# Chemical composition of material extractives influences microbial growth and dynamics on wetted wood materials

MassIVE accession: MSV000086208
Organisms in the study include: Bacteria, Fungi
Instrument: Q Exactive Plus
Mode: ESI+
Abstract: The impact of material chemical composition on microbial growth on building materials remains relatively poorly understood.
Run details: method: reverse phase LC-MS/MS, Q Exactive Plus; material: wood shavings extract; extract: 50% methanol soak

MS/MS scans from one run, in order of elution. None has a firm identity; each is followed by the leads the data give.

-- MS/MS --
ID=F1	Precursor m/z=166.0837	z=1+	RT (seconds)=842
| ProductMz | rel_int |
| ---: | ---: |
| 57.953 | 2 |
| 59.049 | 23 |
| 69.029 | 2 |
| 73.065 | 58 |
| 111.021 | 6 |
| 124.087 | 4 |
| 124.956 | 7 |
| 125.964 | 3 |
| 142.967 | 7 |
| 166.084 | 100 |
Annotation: C7H13NNaO2+; most likely C7H13NO2 as [M+Na]+. No structure assigned. This ion alone may not settle the call. (p = 0.82).
Annotated peaks: m/z 166.084 C7H13NNaO2+ (precursor); m/z 73.065 C4H9O+ (loss of C3H4NNaO); m/z 59.049 C3H7O+

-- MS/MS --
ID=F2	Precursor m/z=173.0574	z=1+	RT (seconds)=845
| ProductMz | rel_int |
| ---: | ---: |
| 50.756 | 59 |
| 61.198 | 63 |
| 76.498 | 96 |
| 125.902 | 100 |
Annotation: Tentative composition C6H14KO3+. This ion alone may not settle the call.

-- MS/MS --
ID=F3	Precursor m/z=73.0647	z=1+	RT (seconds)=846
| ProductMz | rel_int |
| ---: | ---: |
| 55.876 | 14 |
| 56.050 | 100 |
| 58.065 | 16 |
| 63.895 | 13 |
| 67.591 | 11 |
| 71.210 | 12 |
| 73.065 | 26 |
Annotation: C4H9O+; most likely C4H8O as [M+H]+. No structure assigned. Some main peaks are unassigned, so the spectrum may be mixed.

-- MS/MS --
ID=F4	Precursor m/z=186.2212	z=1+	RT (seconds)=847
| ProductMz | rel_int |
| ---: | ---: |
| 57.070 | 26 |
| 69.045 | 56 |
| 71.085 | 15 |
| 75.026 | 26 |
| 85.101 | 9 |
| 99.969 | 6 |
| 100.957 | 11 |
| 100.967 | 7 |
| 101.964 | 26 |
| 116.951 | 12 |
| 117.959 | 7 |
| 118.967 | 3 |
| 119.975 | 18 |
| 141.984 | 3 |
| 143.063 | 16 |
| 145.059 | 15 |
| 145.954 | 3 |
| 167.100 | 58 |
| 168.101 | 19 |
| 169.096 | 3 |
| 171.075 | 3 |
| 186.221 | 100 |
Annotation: Tentative composition C12H28N+. Some main peaks are unassigned, so the spectrum may be mixed.

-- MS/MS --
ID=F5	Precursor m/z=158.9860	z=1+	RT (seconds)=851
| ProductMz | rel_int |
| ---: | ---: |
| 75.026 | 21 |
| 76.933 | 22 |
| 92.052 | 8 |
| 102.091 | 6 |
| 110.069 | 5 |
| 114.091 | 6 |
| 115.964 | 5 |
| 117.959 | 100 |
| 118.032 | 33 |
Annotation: Reads as inorganic or metal-containing ion. (p = 0.80)

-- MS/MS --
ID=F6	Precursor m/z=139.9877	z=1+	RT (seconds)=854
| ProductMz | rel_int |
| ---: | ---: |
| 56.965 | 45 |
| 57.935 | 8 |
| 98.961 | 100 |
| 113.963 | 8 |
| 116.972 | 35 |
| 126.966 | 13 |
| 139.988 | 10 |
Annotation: Reads as inorganic or metal-containing ion. (p = 0.80)

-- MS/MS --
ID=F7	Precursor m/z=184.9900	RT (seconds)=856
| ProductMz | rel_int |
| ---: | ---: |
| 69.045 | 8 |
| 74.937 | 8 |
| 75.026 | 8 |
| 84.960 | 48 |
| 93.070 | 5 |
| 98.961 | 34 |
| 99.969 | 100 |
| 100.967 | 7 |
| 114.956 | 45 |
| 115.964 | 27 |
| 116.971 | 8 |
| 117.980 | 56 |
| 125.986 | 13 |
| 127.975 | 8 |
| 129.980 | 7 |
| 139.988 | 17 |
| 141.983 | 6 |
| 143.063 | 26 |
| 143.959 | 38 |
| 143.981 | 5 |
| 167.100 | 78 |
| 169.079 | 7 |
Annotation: Reads as inorganic or metal-containing ion. (p = 0.80)

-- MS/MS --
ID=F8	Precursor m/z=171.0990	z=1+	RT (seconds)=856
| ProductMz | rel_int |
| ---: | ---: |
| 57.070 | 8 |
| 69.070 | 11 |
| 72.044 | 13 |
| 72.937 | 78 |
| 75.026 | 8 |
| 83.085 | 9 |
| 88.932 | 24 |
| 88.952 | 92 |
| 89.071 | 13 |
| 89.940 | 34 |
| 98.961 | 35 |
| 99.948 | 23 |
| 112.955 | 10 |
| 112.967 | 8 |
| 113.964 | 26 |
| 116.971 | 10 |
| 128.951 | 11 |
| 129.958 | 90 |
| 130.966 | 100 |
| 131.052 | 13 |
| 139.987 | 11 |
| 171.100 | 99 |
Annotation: The ion is C7H16NaO3+. This ion alone may not settle the call. Some main peaks are unassigned, so the spectrum may be mixed.

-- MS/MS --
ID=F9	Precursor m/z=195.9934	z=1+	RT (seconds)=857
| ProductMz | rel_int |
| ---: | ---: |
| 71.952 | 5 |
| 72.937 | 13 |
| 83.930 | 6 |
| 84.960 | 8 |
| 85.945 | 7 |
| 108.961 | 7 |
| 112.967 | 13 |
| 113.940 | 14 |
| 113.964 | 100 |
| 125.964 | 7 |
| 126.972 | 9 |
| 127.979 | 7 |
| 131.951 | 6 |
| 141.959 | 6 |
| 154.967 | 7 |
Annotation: Reads as inorganic or metal-containing ion. (p = 0.80)

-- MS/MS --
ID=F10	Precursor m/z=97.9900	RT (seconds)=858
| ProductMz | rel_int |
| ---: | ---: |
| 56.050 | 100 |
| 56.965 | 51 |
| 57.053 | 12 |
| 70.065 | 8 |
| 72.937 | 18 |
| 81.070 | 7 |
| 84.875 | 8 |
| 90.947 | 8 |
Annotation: Reads as inorganic or metal-containing ion. This scan alone may not settle the call. (p = 0.78)

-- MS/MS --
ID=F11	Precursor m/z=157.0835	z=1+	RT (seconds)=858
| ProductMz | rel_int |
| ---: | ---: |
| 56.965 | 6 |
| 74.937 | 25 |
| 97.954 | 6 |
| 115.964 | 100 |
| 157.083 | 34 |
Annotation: The ion is C6H14NaO3+. This ion alone may not settle the call. Some main peaks are unassigned, so the spectrum may be mixed.

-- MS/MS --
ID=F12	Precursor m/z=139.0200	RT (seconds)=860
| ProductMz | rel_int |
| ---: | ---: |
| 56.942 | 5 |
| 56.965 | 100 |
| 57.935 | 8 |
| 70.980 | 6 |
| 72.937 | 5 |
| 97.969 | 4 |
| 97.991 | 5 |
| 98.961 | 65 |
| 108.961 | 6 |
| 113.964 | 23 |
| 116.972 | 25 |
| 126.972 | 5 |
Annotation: Reads as inorganic or metal-containing ion. (p = 0.80)

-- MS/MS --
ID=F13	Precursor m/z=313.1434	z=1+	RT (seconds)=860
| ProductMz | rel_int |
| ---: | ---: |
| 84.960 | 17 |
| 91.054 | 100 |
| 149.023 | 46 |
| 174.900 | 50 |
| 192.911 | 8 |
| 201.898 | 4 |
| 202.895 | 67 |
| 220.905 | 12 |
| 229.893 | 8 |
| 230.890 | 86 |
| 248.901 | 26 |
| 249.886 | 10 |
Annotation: [M+H]+ of C19H20O4; a weak lead is Benzyl butyl phthalate, CCCCOC(=O)c1ccccc1C(=O)OCc1ccccc1 or something close to it. Some main peaks are unassigned, so the spectrum may be mixed.

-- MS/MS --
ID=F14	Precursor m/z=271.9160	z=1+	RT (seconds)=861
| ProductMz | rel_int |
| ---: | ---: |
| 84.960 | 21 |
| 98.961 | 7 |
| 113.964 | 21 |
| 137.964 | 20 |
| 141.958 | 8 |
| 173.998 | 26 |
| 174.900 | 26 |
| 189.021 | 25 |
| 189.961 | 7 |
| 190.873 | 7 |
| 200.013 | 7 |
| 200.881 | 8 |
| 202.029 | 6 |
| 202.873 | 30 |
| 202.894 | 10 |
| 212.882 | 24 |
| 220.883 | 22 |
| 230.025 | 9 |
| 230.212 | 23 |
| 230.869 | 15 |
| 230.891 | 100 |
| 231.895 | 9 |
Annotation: Reads as inorganic or metal-containing ion. (p = 0.80)

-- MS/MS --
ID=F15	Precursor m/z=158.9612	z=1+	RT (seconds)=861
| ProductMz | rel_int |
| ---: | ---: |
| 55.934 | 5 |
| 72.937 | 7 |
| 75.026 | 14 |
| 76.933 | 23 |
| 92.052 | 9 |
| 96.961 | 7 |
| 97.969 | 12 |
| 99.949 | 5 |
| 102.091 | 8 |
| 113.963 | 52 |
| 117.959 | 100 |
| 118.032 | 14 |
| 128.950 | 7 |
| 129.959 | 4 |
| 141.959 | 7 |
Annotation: Reads as inorganic or metal-containing ion. (p = 0.80)
